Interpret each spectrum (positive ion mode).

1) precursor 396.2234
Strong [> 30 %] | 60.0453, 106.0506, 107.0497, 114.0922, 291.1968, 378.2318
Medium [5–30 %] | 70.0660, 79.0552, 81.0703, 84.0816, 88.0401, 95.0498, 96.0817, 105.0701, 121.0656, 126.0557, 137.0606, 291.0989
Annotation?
Ranked ion formulas (unconfirmed): C17H34NO9+ 0.60. Assuming C17H34NO9+: fragments: 137.0606 C8H9O2+, 121.0656 C8H9O+, 107.0497 C7H7O+, 105.0701 C8H9+, 95.0498 C6H7O+, 81.0703 C6H9+, 79.0552 C6H7+. Elutes at 11.3 min.

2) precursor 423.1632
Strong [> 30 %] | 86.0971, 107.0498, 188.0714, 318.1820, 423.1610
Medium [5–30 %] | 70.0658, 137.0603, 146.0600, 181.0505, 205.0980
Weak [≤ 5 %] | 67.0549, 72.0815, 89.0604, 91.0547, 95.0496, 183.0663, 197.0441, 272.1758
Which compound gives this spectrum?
Low-mass fragments fit 137.0603 C8H9O2+, 107.0498 C7H7O+, 91.0547 C7H7+, 86.0971 C5H12N+, 72.0815 C4H10N+, 70.0658 C4H8N+, 67.0549 C5H7+. Commonly read as 86.0971 (leucine or isoleucine immonium), though other structures fit. Elutes at 11.3 min.

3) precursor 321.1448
Strong [> 30 %] | 70.0659 [C4H8N+], 116.0712 [C5H10NO2+], 136.0759 [C8H10NO+], 276.1245 [C15H18NO4+ (CH3NO lost)], 304.1909
Medium [5–30 %] | 91.0548 [C7H7+], 93.0703 [C7H9+], 107.0497 [C7H7O+], 117.0699 [C9H9+], 145.0656 [C10H9O+], 150.0915 [C9H12NO+], 162.0910, 178.0865 [C10H12NO2+], 230.1180 [C14H16NO2+ (C2H5NO3 lost)], 257.1278, 258.1127, 303.1321, 304.1185
Annotation?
Best ion formula, uncertain: C16H21N2O5+. Estimated probability 0.82. Elutes at 11.2 min.

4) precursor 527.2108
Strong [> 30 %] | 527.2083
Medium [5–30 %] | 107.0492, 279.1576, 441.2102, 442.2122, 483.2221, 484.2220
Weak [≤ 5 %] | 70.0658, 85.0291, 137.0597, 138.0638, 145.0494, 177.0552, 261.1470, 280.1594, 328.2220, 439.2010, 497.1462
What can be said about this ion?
Losses from the precursor: CO2 to 483.2221. Low-mass fragments fit 85.0291 C4H5O2+, 70.0658 C4H8N+. Elutes at 11.2 min.

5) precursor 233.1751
Strong [> 30 %] | 55.0551 [C4H7+], 81.0343 [C5H5O+], 81.0707 [C6H9+], 83.0864 [C6H11+], 88.0400, 95.0863 [C7H11+], 98.0970, 105.0706 [C8H9+], 119.0863 [C9H11+], 126.0918, 143.1183, 161.1330 [C12H17+ (H8O4 lost)], 179.1436 [C12H19O+ (3 H2O lost)], 201.1240, 215.0835
Medium [5–30 %] | 133.1017 [C10H13+], 137.1327 [C10H17+ (C2H8O4 lost)], 146.0604
Which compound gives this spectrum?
Likely formula C12H24O4 ([M+H]+, ion C12H25O4+). Estimated probability 0.93. Elutes at 11.3 min.

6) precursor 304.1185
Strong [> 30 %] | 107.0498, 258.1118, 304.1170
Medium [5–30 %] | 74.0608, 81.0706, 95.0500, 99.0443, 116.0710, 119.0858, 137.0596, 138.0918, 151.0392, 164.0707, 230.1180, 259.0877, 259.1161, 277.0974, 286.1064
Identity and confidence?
Low-mass fragments fit 138.0918 C8H12NO+, 119.0858 C9H11+, 116.0710 C5H10NO2+, 107.0498 C7H7O+, 99.0443 C5H7O2+, 95.0500 C6H7O+, 81.0706 C6H9+, 74.0608 C3H8NO+. Elutes at 11.2 min.

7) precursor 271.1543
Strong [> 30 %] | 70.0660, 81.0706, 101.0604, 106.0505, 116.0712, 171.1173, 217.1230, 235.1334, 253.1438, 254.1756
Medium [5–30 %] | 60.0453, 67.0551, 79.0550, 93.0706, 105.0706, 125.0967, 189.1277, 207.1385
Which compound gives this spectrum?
Losses from the precursor: H2O to 253.1438, 2 H2O to 235.1334, 3 H2O to 217.1230, C6H10O4 to 125.0967. Low-mass fragments fit 125.0967 C8H13O+, 106.0505 C3H8NO3+, 105.0706 C8H9+, 101.0604 C5H9O2+, 93.0706 C7H9+, 81.0706 C6H9+, 79.0550 C6H7+, 70.0660 C4H8N+, 67.0551 C5H7+. Commonly read as 70.0660 (proline immonium), though other structures fit. Elutes at 11.3 min.

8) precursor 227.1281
Strong [> 30 %] | 100.1128, 121.0654 [C8H9O+], 169.0865 [C9H13O3+ (C3H6O lost)], 200.1077
Medium [5–30 %] | 69.0707 [C5H9+], 80.0502, 93.0706 [C7H9+], 95.0863 [C7H11+], 96.0451, 99.0449 [C5H7O2+], 105.0706 [C8H9+], 107.0500 [C7H7O+], 107.0861 [C8H11+], 123.0808 [C8H11O+], 133.0655 [C9H9O+ (C3H10O3 lost)], 163.1122 [C11H15O+ (CH2O2 + H2O lost)], 167.0707 [C9H11O3+ (C3H8O lost)], 209.1662
Best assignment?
Likely formula C12H18O4 ([M+H]+, ion C12H19O4+). Estimated probability 0.90. Elutes at 11.3 min.

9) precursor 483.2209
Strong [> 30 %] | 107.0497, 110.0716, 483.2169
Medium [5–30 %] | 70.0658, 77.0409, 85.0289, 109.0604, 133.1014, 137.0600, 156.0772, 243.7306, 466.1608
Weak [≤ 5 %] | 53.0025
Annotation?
Ranked ion formulas (unconfirmed): C20H31N6O8+ 0.15. Low-mass fragments fit 156.0772 C6H10N3O2+, 133.1014 C10H13+, 110.0716 C5H8N3+, 107.0497 C7H7O+, 85.0289 C4H5O2+, 70.0658 C4H8N+. Commonly read as 110.0716 (histidine immonium), 70.0658 (proline immonium), though other structures fit. Elutes at 11.3 min.

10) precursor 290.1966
Strong [> 30 %] | 60.0453 [C2H6NO+], 67.0551 [C5H7+], 79.0550 [C6H7+], 81.0706 [C6H9+], 93.0706 [C7H9+], 95.0863 [C7H11+], 106.0506 [C3H8NO3+], 107.0493 [C7H7O+], 109.0654 [C7H9O+], 119.0862 [C9H11+], 131.0862 [C10H11+], 135.0807 [C9H11O+], 272.1864 [C14H26NO4+ (H2O lost)], 273.1860
Medium [5–30 %] | 91.0549 [C7H7+], 105.0705 [C8H9+], 107.0860 [C8H11+], 177.0910 [C11H13O2+]
Which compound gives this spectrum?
Best ion formula, uncertain: C14H28NO5+. Estimated probability 0.65. Elutes at 11.3 min.

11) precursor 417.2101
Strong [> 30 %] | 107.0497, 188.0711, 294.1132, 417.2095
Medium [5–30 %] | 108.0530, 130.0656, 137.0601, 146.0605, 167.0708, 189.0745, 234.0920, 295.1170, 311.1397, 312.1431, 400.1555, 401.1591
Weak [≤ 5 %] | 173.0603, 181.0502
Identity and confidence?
Low-mass fragments fit 146.0605 C9H8NO+, 130.0656 C9H8N+, 107.0497 C7H7O+. Commonly read as 130.0656 (indole methylene), though other structures fit. Elutes at 11.3 min.

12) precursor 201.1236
Strong [> 30 %] | 55.0551 [C4H7+], 60.0817 [C3H10N+], 83.0863 [C6H11+], 88.0401 [C3H6NO2+], 97.0291 [C5H5O2+], 98.0972 [C6H12N+], 126.0919 [C7H12NO+ (C2H5NO2 lost)], 145.1016, 159.1174
Medium [5–30 %] | 76.0402 [C2H6NO2+], 81.0706 [C6H9+], 95.0864 [C7H11+], 125.0237, 131.0862, 143.0339, 143.1184 [C7H15N2O+ (C2H2O2 lost)], 156.1389, 201.1275
Identity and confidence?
Best ion formula, uncertain: C9H17N2O3+. This spectrum alone may not be enough to confirm it. Estimated probability 0.77. Elutes at 11.3 min.

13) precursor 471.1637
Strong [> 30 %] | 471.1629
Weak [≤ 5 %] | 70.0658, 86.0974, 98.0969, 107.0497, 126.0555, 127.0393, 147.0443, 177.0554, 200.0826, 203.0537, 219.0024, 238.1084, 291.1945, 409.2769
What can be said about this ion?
Low-mass fragments fit 127.0393 C6H7O3+, 126.0555 C6H8NO2+, 107.0497 C7H7O+, 98.0969 C6H12N+, 86.0974 C5H12N+, 70.0658 C4H8N+. Commonly read as 86.0974 (leucine or isoleucine immonium), 70.0658 (proline immonium), though other structures fit. Elutes at 11.2 min.

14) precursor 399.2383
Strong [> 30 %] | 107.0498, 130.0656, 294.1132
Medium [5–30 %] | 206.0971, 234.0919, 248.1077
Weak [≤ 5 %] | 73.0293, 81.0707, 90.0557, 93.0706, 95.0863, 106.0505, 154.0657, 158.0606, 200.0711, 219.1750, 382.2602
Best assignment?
Composition C21H35O7+; not identified further. A better scan would help confirm this. Some main peaks are unassigned, so the spectrum may be mixed. Elutes at 11.3 min.

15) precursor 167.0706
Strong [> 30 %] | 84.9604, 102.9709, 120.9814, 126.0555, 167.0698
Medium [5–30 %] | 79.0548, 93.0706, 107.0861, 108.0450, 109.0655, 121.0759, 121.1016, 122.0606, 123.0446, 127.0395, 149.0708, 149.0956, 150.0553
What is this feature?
Best ion formula, uncertain: C9H11O3+. Some main peaks are unassigned, so the spectrum may be mixed. Elutes at 11.3 min.

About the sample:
Organism or sample type: Cyrtopodium glutiniferum
Acquired on: Q Exactive Plus
Preparation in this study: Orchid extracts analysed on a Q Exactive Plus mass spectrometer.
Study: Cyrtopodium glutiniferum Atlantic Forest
